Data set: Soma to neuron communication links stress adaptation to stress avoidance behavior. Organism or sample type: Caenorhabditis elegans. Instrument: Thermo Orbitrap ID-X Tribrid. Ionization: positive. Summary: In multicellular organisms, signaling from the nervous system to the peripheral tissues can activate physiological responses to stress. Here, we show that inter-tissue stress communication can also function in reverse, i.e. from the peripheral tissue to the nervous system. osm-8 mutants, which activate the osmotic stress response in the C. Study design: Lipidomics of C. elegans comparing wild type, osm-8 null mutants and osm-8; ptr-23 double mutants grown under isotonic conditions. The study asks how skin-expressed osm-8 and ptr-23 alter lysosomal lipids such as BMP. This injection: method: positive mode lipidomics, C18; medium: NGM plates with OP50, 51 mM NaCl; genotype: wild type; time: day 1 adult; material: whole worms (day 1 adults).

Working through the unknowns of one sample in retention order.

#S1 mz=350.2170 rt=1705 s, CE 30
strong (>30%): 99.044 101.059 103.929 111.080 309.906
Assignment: Best ion formula, uncertain: C16H32NO7+.
Peak formulas, by exact mass: m/z 99.044 C5H7O2+ | m/z 101.059 C5H9O2+ | m/z 111.080 C7H11O+

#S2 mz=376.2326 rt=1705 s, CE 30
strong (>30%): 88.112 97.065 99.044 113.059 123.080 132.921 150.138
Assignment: Best ion formula, uncertain: C18H34NO7+.
Peak formulas, by exact mass: m/z 88.112 C5H14N+ | m/z 97.065 C6H9O+ | m/z 99.044 C5H7O2+ | m/z 113.059 C6H9O2+ | m/z 123.080 C8H11O+

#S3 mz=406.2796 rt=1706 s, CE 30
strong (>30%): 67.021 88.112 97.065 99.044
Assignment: Best ion formula, uncertain: C20H40NO7+. A better scan would help confirm this. The spectrum may be mixed.
Peak formulas, by exact mass: m/z 88.112 C5H14N+ | m/z 97.065 C6H9O+ | m/z 99.044 C5H7O2+

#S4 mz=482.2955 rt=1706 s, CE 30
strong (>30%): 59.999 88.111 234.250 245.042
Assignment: Best ion formula, uncertain: C22H44NO10+. This ion alone may not settle the call.
Peak formulas, by exact mass: m/z 88.111 C5H14N+

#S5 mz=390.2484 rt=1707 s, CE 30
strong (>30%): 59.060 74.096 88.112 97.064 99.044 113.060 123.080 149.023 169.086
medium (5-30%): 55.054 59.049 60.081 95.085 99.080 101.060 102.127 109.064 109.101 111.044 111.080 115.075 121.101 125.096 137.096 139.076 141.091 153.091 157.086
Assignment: Best ion formula, uncertain: C19H36NO7+. A better scan would help confirm this.
Peak formulas, by exact mass: m/z 55.054 C4H7+ | m/z 59.049 C3H7O+ | m/z 60.081 C3H10N+ | m/z 74.096 C4H12N+ | m/z 88.112 C5H14N+ | m/z 95.085 C7H11+ | m/z 97.064 C6H9O+ | m/z 99.044 C5H7O2+ | m/z 99.080 C6H11O+ | m/z 101.060 C5H9O2+ | m/z 102.127 C6H16N+ | m/z 109.064 C7H9O+ | m/z 109.101 C8H13+ | m/z 111.044 C6H7O2+ | m/z 111.080 C7H11O+ | m/z 113.060 C6H9O2+ | m/z 115.075 C6H11O2+ | m/z 121.101 C9H13+ | m/z 123.080 C8H11O+ | m/z 125.096 C8H13O+ | m/z 137.096 C9H13O+ | m/z 139.076 C8H11O2+ | m/z 141.091 C8H13O2+ | m/z 149.023 C8H5O3+ | m/z 153.091 C9H13O2+ | m/z 157.086 C8H13O3+ | m/z 169.086 C9H13O3+

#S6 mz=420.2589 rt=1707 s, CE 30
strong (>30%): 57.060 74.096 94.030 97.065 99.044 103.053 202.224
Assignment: Best ion formula, uncertain: C20H38NO8+. A better scan would help confirm this.
Peak formulas, by exact mass: m/z 74.096 C4H12N+ | m/z 97.065 C6H9O+ | m/z 99.044 C5H7O2+

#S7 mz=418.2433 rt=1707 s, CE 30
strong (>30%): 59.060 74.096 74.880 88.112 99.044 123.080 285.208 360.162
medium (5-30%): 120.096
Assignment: Best ion formula, uncertain: C20H36NO8+. A better scan would help confirm this. The spectrum may be mixed.
Peak formulas, by exact mass: m/z 74.096 C4H12N+ | m/z 88.112 C5H14N+ | m/z 99.044 C5H7O2+ | m/z 123.080 C8H11O+ | m/z 285.208 C19H27NO+•

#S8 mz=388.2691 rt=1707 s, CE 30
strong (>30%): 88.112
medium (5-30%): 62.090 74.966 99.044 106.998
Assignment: Best ion formula, uncertain: C20H38NO6+. A better scan would help confirm this. The spectrum may be mixed.
Peak formulas, by exact mass: m/z 88.112 C5H14N+ | m/z 99.044 C5H7O2+ | m/z 106.998 C2H3O5+

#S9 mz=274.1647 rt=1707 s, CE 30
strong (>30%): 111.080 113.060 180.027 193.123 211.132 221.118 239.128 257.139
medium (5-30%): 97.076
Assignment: C13H24NO5+; most likely C13H20O5 as [M+NH4]+. No structure assigned. The spectrum may be mixed.

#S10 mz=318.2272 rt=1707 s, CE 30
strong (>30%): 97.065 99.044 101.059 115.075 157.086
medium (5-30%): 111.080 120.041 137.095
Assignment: Best ion formula, uncertain: C16H32NO5+. The spectrum may be mixed.
Peak formulas, by exact mass: m/z 97.065 C6H9O+ | m/z 99.044 C5H7O2+ | m/z 101.059 C5H9O2+ | m/z 111.080 C7H11O+ | m/z 115.075 C6H11O2+ | m/z 137.095 C9H13O+ | m/z 157.086 C8H13O3+

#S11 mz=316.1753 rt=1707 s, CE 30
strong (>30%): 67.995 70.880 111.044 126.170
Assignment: Best ion formula, uncertain: C15H26NO6+. The spectrum may be mixed.

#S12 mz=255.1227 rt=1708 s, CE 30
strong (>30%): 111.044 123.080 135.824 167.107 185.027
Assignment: Best ion formula, uncertain: C13H19O5+. This ion alone may not settle the call. The spectrum may be mixed.

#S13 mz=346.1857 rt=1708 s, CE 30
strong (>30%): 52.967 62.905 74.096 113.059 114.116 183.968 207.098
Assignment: Best ion formula, uncertain: C16H28NO7+. A better scan would help confirm this. Much of the strong signal is not assigned to this ion. The spectrum may be mixed.

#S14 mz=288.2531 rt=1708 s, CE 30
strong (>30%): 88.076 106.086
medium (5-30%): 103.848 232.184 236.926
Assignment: [M+H]+ of C16H33NO3; a weak lead is Lauryl diethanolamide, CCCCCCCCCCCC(=O)N(CCO)CCO or something close to it. The spectrum may be mixed.
Ranked candidates for C16H33NO3 [M+H]+: Lauryl diethanolamide, CCCCCCCCCCCC(=O)N(CCO)CCO (43%) | other (57%)
Peak formulas, by exact mass: m/z 88.076 C4H10NO+ | m/z 106.086 C4H12NO2+

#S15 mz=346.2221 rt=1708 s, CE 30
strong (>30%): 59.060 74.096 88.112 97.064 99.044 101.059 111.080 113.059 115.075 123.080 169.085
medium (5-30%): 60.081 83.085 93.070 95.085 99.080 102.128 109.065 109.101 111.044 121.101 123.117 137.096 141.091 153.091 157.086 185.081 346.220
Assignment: Best ion formula, uncertain: C17H32NO6+. A better scan would help confirm this.
Peak formulas, by exact mass: m/z 60.081 C3H10N+ | m/z 74.096 C4H12N+ | m/z 83.085 C6H11+ | m/z 88.112 C5H14N+ | m/z 93.070 C7H9+ | m/z 95.085 C7H11+ | m/z 97.064 C6H9O+ | m/z 99.044 C5H7O2+ | m/z 99.080 C6H11O+ | m/z 101.059 C5H9O2+ | m/z 102.128 C6H16N+ | m/z 109.065 C7H9O+ | m/z 109.101 C8H13+ | m/z 111.044 C6H7O2+ | m/z 111.080 C7H11O+ | m/z 113.059 C6H9O2+ | m/z 115.075 C6H11O2+ | m/z 121.101 C9H13+ | m/z 123.080 C8H11O+ | m/z 123.117 C9H15+ | m/z 137.096 C9H13O+ | m/z 141.091 C8H13O2+ | m/z 153.091 C9H13O2+ | m/z 157.086 C8H13O3+ | m/z 169.085 C9H13O3+ | m/z 185.081 C9H13O4+ | m/z 346.220 C17H32NO6+ precursor

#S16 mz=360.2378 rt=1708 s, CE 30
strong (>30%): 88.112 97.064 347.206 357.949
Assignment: Best ion formula, uncertain: C18H34NO6+.
Peak formulas, by exact mass: m/z 88.112 C5H14N+ | m/z 97.064 C6H9O+

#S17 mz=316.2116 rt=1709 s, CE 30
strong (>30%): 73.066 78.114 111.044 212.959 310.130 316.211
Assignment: Best ion formula, uncertain: C16H30NO5+. The spectrum may be mixed.

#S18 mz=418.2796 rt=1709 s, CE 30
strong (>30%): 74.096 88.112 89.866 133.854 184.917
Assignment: Best ion formula, uncertain: C21H40NO7+. A better scan would help confirm this. The spectrum may be mixed.
Peak formulas, by exact mass: m/z 74.096 C4H12N+ | m/z 88.112 C5H14N+

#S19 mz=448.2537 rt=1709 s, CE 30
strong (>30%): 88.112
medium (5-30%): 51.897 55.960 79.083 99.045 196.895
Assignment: By mass alone: 88.112 C5H14N+. The spectrum may be mixed.
